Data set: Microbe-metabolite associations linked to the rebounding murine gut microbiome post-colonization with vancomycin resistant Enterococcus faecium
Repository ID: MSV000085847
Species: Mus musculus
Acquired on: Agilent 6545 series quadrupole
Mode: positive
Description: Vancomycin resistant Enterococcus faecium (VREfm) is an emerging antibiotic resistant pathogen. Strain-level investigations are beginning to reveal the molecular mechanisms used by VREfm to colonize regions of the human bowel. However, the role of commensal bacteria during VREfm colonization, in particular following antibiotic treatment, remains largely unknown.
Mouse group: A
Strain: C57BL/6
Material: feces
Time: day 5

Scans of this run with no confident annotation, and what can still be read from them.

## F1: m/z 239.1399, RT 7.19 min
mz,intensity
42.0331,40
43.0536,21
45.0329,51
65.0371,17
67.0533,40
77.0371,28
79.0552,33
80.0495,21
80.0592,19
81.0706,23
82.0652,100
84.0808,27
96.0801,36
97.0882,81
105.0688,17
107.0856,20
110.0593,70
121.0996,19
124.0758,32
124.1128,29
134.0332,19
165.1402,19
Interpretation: Ion formula probably C12H19N2O3+. A better scan would help confirm this.
Peaks:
- 42.0331 C2H4N+
- 43.0536 C3H7+
- 45.0329 C2H5O+
- 67.0533 C5H7+
- 80.0495 C5H6N+
- 81.0706 C6H9+
- 82.0652 C5H8N+
- 84.0808 C5H10N+
- 96.0801 C6H10N+
- 105.0688 C8H9+
- 107.0856 C8H11+
- 110.0593 C6H8NO+
- 124.0758 C7H10NO+
- 124.1128 C8H14N+

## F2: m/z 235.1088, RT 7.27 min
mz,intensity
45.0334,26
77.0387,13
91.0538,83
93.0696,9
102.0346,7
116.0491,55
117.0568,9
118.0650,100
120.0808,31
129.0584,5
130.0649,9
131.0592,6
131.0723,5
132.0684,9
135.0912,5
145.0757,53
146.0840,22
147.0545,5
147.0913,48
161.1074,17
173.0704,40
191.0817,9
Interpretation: Likely formula C12H14N2O3 ([M+H]+, ion C12H15N2O3+).
Structure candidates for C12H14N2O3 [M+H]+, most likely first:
- 0.51 4-(2-hydroxyethyl)-6,7-dimethyl-1H-quinoxaline-2,3-dione, Cc1cc2[nH]c(=O)c(=O)n(CCO)c2cc1C
- 0.49 not listed
Peaks:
- 45.0334 C2H5O+
- 77.0387 C6H5+
- 91.0538 C7H7+
- 93.0696 C7H9+
- 102.0346 C7H4N+
- 116.0491 C8H6N+
- 118.0650 C8H8N+
- 120.0808 C8H10N+
- 130.0649 C9H8N+
- 131.0592 C8H7N2+
- 135.0912 C8H11N2+
- 145.0757 C9H9N2+ (C3H6O3 lost)
- 146.0840 C9H10N2+•
- 147.0545 C8H7N2O+ (C4H8O2 lost)
- 147.0913 C9H11N2+ (C3H4O3 lost)
- 161.1074 C10H13N2+ (C2H2O3 lost)
- 173.0704 C10H9N2O+ (C2H6O2 lost)
- 191.0817 C10H11N2O2+ (C2H4O lost)

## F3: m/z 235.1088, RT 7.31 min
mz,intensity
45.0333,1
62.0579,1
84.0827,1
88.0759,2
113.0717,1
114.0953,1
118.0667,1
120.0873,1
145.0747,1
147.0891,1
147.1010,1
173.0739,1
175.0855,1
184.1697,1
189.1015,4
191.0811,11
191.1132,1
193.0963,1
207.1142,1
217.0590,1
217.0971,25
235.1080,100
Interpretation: Tentatively 4-(2-hydroxyethyl)-6,7-dimethyl-1H-quinoxaline-2,3-dione, Cc1cc2[nH]c(=O)c(=O)n(CCO)c2cc1C (C12H14N2O3, [M+H]+). A better scan would help confirm this.
Structure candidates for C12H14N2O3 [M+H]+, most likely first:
- 0.53 4-(2-hydroxyethyl)-6,7-dimethyl-1H-quinoxaline-2,3-dione, Cc1cc2[nH]c(=O)c(=O)n(CCO)c2cc1C
- 0.47 not listed
Peaks:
- 88.0759 C4H10NO+
- 175.0855 C10H11N2O+ (C2H4O2 lost)
- 189.1015 C11H13N2O+ (CH2O2 lost)
- 191.0811 C10H11N2O2+ (C2H4O lost)
- 193.0963 C10H13N2O2+ (C2H2O lost)
- 217.0971 C12H13N2O2+ (H2O lost)
- 235.1080 precursor

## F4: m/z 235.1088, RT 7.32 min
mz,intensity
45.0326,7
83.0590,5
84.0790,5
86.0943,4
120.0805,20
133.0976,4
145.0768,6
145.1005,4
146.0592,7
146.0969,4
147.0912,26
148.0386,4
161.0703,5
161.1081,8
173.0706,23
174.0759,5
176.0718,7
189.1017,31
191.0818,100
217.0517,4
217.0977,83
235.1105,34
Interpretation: [M+H]+ of C12H14N2O3; a weak lead is 4-(2-hydroxyethyl)-6,7-dimethyl-1H-quinoxaline-2,3-dione, Cc1cc2[nH]c(=O)c(=O)n(CCO)c2cc1C or something close to it.
Structure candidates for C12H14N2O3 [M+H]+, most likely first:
- 0.49 4-(2-hydroxyethyl)-6,7-dimethyl-1H-quinoxaline-2,3-dione, Cc1cc2[nH]c(=O)c(=O)n(CCO)c2cc1C
- 0.51 not listed
Peaks:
- 45.0326 C2H5O+
- 120.0805 C8H10N+
- 145.1005 C11H13+ (CH2N2O3 lost)
- 146.0592 C9H8NO+ (C3H7NO2 lost)
- 147.0912 C9H11N2+ (C3H4O3 lost)
- 161.0703 C9H9N2O+ (C3H6O2 lost)
- 173.0706 C10H9N2O+ (C2H6O2 lost)
- 189.1017 C11H13N2O+ (CH2O2 lost)
- 191.0818 C10H11N2O2+ (C2H4O lost)
- 217.0977 C12H13N2O2+ (H2O lost)

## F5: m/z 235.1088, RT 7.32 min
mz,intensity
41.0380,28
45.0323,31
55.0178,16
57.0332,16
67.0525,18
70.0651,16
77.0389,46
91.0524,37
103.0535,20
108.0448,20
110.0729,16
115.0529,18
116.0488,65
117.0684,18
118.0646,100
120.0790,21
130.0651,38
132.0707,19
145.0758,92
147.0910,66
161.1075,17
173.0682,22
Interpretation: [M+H]+ of C12H14N2O3; a weak lead is 4-(2-hydroxyethyl)-6,7-dimethyl-1H-quinoxaline-2,3-dione, Cc1cc2[nH]c(=O)c(=O)n(CCO)c2cc1C or something close to it.
Structure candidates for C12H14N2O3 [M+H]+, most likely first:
- 0.48 4-(2-hydroxyethyl)-6,7-dimethyl-1H-quinoxaline-2,3-dione, Cc1cc2[nH]c(=O)c(=O)n(CCO)c2cc1C
- 0.52 not listed
Peaks:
- 41.0380 C3H5+
- 55.0178 C3H3O+
- 57.0332 C3H5O+
- 70.0651 C4H8N+
- 77.0389 C6H5+
- 103.0535 C8H7+
- 108.0448 C6H6NO+
- 116.0488 C8H6N+
- 118.0646 C8H8N+
- 130.0651 C9H8N+
- 145.0758 C9H9N2+ (C3H6O3 lost)
- 147.0910 C9H11N2+ (C3H4O3 lost)
- 161.1075 C10H13N2+ (C2H2O3 lost)

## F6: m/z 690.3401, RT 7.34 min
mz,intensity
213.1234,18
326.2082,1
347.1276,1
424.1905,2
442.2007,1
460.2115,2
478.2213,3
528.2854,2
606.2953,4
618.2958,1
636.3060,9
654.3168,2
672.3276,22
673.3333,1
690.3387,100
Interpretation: Likely formula C30H51N5O11S ([M+H]+, ion C30H52N5O11S+). A better scan would help confirm this.
Structure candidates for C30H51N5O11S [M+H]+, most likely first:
- 0.16 CSCCC(NCC(=O)C(O)C(O)C(O)CO)C(=O)NC(C)C(=O)NC(CC(C)C)C(=O)N1CCCC1C(=O)N1CCCC1C(=O)O (in silico)
- 0.84 not listed
Peaks:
- 213.1234 C10H17N2O3+
- 606.2953 C29H44N5O7S+ (CH8O4 lost)
- 618.2958 C30H44N5O7S+ (H8O4 lost)
- 636.3060 C30H46N5O8S+ (3 H2O lost)
- 654.3168 C30H48N5O9S+ (2 H2O lost)
- 672.3276 C30H50N5O10S+ (H2O lost)
- 690.3387 precursor

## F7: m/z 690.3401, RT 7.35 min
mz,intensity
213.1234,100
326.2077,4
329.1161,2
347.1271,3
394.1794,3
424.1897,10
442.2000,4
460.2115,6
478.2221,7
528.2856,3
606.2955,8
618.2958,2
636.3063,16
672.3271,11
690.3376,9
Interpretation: Likely formula C30H51N5O11S ([M+H]+, ion C30H52N5O11S+). A better scan would help confirm this.
Structure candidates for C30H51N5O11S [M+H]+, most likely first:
- 0.16 CSCCC(NCC(=O)C(O)C(O)C(O)CO)C(=O)NC(C)C(=O)NC(CC(C)C)C(=O)N1CCCC1C(=O)N1CCCC1C(=O)O (in silico)
- 0.84 not listed
Peaks:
- 213.1234 C10H17N2O3+
- 326.2077 C16H28N3O4+
- 424.1897 C20H30N3O5S+
- 442.2000 C20H32N3O6S+
- 606.2955 C29H44N5O7S+ (CH8O4 lost)
- 636.3063 C30H46N5O8S+ (3 H2O lost)
- 672.3271 C30H50N5O10S+ (H2O lost)
- 690.3376 precursor

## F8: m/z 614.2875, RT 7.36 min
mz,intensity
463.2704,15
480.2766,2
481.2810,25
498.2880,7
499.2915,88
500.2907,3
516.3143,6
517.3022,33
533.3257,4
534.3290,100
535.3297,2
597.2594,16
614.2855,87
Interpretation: Composition C26H49N2O10S2+; not identified further. What was isolated is the M+1 isotope of that ion.
